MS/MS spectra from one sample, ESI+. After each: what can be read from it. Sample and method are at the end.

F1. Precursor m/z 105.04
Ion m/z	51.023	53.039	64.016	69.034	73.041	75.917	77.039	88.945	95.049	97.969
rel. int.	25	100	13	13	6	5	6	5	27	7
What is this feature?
No formula scored well. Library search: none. Retention time: 13.7 min.

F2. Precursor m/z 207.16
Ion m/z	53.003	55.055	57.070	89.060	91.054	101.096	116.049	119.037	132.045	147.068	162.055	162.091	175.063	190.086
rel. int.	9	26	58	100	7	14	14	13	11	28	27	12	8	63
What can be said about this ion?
Low-mass fragments fit 101.096 C6H13O+, 89.060 C4H9O2+, 57.070 C4H9+. No formula scored well. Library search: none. Retention time: 13.7 min.

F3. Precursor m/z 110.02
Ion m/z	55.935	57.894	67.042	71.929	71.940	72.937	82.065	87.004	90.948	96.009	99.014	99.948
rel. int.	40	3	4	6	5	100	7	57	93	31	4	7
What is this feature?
Reads as inorganic or metal-containing ion. Confidence 0.80. Retention time: 13.8 min.

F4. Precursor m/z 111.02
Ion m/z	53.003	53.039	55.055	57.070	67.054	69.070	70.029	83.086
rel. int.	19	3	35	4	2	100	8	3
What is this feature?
No formula scored well. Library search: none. Retention time: 13.8 min.

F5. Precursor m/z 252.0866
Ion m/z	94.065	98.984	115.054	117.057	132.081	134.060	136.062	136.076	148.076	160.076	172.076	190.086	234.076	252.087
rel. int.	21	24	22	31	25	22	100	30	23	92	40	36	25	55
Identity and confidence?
Low-mass fragments fit 136.076 C8H10NO+, 136.062 C5H6N5+, 132.081 C9H10N+, 115.054 C9H7+, 94.065 C6H8N+. No formula scored well. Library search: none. Retention time: 13.8 min.

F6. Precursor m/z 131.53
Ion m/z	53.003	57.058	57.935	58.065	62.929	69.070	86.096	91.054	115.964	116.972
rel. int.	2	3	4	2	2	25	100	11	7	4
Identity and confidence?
No formula scored well. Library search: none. Retention time: 13.8 min.

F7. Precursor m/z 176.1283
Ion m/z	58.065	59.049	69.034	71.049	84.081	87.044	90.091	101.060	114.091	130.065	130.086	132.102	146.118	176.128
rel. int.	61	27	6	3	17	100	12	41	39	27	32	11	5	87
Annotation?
Low-mass fragments fit 146.118 C7H16NO2+, 132.102 C6H14NO2+, 130.086 C6H12NO2+, 114.091 C6H12NO+, 101.060 C5H9O2+, 90.091 C4H12NO+, 87.044 C4H7O2+, 84.081 C5H10N+, 59.049 C3H7O+, 58.065 C3H8N+. No formula scored well. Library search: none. Retention time: 13.8 min.

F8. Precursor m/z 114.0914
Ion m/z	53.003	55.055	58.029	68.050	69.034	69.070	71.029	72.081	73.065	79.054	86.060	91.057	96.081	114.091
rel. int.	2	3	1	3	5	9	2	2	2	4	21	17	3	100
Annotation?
Low-mass fragments fit 96.081 C6H10N+, 86.060 C4H8NO+, 73.065 C4H9O+, 72.081 C4H10N+, 69.070 C5H9+, 69.034 C4H5O+, 68.050 C4H6N+, 58.029 C2H4NO+, 55.055 C4H7+. No formula scored well. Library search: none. Retention time: 13.8 min.

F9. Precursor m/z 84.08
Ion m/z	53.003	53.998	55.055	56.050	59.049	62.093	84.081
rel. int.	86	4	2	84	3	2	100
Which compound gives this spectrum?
Low-mass fragments fit 56.050 C3H6N+. No formula scored well. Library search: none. Retention time: 14.0 min.

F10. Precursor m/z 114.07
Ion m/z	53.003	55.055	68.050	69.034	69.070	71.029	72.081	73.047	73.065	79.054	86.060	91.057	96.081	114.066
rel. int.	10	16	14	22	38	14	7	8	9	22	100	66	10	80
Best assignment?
No formula scored well. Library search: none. Retention time: 14.0 min.

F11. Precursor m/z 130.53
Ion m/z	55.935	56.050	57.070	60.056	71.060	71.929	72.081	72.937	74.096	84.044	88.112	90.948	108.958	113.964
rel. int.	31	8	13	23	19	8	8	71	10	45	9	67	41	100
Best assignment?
Reads as inorganic or metal-containing ion. Confidence 0.80. Retention time: 14.0 min.

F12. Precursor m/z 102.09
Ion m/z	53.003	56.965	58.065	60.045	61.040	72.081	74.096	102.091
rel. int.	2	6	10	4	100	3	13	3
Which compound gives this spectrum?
Low-mass fragments fit 74.096 C4H12N+, 58.065 C3H8N+. No formula scored well. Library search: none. Retention time: 14.1 min.

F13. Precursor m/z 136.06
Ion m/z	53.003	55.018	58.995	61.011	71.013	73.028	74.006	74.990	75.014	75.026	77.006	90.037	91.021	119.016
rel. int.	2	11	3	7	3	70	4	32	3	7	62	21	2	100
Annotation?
Low-mass fragments fit 73.028 C3H5O2+. No formula scored well. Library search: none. Retention time: 14.1 min.

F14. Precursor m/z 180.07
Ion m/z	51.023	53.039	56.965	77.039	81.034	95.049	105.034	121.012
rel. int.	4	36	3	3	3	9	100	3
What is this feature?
No formula scored well. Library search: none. Retention time: 14.2 min.

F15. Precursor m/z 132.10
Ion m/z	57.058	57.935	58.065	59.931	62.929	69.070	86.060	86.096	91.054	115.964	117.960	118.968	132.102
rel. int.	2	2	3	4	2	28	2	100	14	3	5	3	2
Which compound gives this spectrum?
Low-mass fragments fit 86.096 C5H12N+. No formula scored well. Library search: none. Retention time: 14.2 min.

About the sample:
MS platform: Q Exactive
Sample: method: MS/MS fragmentation, positive mode; run type: standard; material: metabolite standard mixture 2 (amino acids, organic acids, sugars, lactones, carnitine, choline)
Data set: Glasgow Polyomics Metabolite Standards (mainly amino acid, sugar, nucleotide, and TCA cycle metabolism) measured with pHILIC and HILIC gradients
Tags: Metabolite Standards, Reference Compounds, Amino acids, Sugars, TCA cycle intermediates, pHILIC
Repository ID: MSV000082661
